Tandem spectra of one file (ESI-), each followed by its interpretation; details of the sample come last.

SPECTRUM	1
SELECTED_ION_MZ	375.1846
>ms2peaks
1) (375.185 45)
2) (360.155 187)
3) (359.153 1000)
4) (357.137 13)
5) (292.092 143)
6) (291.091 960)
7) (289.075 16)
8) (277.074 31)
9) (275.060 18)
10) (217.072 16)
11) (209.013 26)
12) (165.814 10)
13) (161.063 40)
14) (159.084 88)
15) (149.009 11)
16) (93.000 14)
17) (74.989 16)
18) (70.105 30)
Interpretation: Formula candidates: C18H31O6S- (52% of fragment height). Energy setting: 27.5.

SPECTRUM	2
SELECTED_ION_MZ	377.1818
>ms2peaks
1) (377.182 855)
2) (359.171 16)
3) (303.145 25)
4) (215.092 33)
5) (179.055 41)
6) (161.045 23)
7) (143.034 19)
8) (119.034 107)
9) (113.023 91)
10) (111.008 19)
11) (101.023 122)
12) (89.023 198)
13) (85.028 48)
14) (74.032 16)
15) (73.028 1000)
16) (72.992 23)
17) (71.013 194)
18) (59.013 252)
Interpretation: C17H29O9-; most likely C17H30O9 as [M-H]-. No structure assigned. Energy setting: 27.5.

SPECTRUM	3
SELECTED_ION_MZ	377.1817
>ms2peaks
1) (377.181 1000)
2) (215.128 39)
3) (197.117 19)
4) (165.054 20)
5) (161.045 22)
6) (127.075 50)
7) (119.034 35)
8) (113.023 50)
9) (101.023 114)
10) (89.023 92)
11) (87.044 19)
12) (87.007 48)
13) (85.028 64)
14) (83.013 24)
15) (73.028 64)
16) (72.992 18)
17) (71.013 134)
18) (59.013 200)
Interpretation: Formula candidates: C18H25N4O5- (87% of fragment height). Energy setting: 27.5.

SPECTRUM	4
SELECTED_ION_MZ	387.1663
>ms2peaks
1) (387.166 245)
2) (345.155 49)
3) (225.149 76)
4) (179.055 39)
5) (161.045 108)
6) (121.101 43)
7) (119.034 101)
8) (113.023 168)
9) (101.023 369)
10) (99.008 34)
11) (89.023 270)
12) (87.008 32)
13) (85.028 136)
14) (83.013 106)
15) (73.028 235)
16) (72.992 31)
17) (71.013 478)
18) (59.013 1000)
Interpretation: Tentative composition C18H27O9-. The call may need more than this one scan. Energy setting: 27.5.

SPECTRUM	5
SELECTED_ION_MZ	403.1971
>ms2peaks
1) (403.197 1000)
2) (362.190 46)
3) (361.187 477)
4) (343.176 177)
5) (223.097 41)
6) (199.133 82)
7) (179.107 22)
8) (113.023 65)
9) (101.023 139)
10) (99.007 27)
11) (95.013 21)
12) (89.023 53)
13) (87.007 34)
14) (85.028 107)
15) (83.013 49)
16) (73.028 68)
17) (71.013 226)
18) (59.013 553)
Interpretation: Tentative composition C19H31O9-. The call may need more than this one scan. Energy setting: 27.5.

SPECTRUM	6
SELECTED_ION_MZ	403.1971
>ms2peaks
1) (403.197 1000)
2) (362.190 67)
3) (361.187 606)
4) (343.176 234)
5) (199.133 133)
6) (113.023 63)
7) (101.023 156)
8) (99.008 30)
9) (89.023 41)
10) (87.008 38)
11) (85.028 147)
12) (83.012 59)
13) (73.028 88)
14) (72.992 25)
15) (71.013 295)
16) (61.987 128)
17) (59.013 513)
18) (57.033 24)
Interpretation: Tentative composition C19H31O9-. The call may need more than this one scan. Energy setting: 27.5.

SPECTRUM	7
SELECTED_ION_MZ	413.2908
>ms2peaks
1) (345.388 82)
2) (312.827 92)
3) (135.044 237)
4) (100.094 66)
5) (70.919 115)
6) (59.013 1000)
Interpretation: C23H41O6-; most likely C23H42O6 as [M-H]-. No structure assigned. Energy setting: 27.5.

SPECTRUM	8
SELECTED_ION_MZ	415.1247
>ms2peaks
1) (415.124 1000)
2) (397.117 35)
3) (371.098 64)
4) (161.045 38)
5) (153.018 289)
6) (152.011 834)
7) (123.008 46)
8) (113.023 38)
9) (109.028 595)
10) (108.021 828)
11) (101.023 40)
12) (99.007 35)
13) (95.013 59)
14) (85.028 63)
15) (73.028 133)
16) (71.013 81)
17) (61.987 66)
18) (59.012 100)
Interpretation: Formula candidates: C20H20FN4O3S- (93% of fragment height). Top candidate: [M-H]- of C20H21FN4O3S. Under C20H20FN4O3S-: main product ions: 371.098 C18H16FN4O2S-, 161.045 C7H10FOS-, 153.018 C8H6FS-, 108.021 C4H2N3O-. Energy setting: 27.5.

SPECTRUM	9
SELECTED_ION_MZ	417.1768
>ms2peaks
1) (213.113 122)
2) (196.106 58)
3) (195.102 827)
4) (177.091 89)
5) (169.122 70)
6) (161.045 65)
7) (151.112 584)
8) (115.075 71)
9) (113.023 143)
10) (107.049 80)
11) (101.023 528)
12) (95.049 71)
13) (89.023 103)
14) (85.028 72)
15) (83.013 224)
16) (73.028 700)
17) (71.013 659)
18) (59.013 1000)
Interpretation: C19H29O10-; most likely C19H30O10 as [M-H]-. No structure assigned. Energy setting: 27.5.

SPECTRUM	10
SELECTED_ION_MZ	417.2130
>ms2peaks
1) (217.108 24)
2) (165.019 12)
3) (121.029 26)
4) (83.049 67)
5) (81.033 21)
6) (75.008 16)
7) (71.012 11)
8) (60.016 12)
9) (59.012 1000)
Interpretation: Tentative composition C20H33O9-. Energy setting: 27.5.

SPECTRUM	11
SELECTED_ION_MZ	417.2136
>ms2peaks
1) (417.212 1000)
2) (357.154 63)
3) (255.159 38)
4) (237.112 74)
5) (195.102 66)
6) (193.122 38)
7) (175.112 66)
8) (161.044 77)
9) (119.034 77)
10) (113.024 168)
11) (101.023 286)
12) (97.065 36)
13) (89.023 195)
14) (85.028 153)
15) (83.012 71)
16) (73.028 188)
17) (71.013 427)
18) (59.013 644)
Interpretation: Formula candidates: C21H29N4O5- (96% of fragment height). Energy setting: 27.5.

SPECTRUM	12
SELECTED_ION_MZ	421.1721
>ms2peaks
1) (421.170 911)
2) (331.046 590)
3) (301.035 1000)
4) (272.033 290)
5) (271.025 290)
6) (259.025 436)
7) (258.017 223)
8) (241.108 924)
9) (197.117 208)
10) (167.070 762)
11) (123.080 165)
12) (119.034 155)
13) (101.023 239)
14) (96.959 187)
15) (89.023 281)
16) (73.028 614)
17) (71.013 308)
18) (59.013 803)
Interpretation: Formula candidates: C19H25N4O7- (77% of fragment height). Precursor loses C6H12O6 to 241.108. Energy setting: 27.5.

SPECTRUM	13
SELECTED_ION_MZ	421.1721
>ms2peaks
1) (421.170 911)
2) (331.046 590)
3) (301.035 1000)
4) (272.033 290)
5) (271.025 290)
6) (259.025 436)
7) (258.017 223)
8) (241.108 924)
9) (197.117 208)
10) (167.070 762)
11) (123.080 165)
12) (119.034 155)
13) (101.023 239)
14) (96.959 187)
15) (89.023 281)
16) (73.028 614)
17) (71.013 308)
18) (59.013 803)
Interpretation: Formula candidates: C19H25N4O7- (77% of fragment height). Precursor loses C6H12O6 to 241.108. Energy setting: 27.5.

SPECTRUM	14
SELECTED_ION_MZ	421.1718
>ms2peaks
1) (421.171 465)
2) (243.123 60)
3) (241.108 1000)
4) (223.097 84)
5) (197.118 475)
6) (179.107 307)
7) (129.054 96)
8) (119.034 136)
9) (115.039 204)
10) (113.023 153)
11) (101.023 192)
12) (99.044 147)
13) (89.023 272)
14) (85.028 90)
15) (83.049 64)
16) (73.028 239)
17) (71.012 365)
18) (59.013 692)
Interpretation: Tentative composition C18H29O11-. The call may need more than this one scan. Energy setting: 27.5.

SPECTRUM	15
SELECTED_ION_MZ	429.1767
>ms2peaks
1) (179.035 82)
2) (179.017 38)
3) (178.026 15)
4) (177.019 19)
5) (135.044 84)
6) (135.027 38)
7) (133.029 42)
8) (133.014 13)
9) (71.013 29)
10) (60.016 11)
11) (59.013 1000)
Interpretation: Tentative composition C20H29O10-. Energy setting: 27.5.

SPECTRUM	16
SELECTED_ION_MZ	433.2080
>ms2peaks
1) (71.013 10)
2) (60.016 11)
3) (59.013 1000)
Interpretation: Ion formula C20H33O10-; adduct and structure open. Energy setting: 27.5.

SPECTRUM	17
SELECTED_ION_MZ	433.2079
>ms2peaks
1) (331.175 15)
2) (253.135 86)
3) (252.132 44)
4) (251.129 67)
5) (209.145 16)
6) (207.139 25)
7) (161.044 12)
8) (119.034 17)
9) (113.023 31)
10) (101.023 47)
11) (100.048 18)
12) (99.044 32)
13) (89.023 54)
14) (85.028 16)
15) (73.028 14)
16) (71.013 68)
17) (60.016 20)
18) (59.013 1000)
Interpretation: Ion formula C20H33O10-; adduct and structure open. Energy setting: 27.5.

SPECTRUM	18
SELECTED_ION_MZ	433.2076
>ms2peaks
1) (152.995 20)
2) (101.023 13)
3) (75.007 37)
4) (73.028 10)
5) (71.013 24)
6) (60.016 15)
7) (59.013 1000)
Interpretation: Ion formula C20H33O10-; adduct and structure open. Energy setting: 27.5.

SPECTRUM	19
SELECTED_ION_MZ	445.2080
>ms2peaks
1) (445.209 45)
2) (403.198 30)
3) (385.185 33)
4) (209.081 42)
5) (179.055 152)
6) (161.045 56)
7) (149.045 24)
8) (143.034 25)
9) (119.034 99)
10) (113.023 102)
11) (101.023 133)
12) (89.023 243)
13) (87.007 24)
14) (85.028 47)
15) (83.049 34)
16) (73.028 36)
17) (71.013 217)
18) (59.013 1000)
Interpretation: Tentative composition C21H33O10-. The call may need more than this one scan. Energy setting: 27.5.

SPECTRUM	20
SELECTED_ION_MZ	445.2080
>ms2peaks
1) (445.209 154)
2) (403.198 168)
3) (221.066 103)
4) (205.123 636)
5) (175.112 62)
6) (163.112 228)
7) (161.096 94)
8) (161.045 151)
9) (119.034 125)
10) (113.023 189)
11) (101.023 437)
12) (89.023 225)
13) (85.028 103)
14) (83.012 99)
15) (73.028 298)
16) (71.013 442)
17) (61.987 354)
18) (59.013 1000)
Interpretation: Tentative composition C21H33O10-. The call may need more than this one scan. Energy setting: 27.5.

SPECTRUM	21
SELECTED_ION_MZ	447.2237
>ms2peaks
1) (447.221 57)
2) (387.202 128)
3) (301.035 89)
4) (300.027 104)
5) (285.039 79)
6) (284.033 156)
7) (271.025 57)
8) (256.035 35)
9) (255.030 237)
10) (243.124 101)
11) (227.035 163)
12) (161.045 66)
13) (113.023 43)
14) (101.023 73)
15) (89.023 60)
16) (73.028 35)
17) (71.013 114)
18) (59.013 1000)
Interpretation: Tentative composition C21H35O10-. The call may need more than this one scan. Energy setting: 27.5.

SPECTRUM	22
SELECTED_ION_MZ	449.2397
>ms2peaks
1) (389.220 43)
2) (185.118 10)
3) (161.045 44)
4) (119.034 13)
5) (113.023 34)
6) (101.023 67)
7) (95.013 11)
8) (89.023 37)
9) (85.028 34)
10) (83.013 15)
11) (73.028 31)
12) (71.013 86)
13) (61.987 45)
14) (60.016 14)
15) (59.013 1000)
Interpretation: Formula candidates: C22H33N4O6- (90% of fragment height). Energy setting: 27.5.

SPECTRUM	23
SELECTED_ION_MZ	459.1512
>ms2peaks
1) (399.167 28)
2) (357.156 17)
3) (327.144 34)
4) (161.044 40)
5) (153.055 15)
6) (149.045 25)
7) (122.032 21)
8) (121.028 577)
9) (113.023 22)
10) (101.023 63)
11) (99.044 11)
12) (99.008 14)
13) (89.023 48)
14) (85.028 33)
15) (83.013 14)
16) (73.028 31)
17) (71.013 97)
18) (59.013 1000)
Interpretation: Formula candidates: C21H23N4O8- (97% of fragment height). Energy setting: 27.5.

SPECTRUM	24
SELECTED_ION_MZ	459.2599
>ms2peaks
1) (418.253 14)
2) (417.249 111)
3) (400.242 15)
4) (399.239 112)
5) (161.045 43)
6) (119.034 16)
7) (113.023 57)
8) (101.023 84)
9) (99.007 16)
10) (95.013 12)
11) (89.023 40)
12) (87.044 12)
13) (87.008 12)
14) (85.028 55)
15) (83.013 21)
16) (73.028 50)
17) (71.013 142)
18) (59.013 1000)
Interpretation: Precursor loses C2H2O to 417.249, C2H4O2 to 399.239. Energy setting: 27.5.

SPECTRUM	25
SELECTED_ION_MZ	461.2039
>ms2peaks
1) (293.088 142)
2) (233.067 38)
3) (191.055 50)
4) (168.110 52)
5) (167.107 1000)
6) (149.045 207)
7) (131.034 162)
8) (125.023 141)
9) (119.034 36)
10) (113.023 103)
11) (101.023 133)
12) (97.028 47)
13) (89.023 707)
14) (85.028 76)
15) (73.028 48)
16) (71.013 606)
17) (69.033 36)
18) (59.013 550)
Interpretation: Formula candidates: C22H29N4O7- (92% of fragment height). Energy setting: 27.5.

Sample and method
Source given for the study: Opuntia dillenii
Mass spectrometer: Q Exactive
Dataset: Reference metabolome of Opuntia dillenii, several tissues, redundant spectra removed
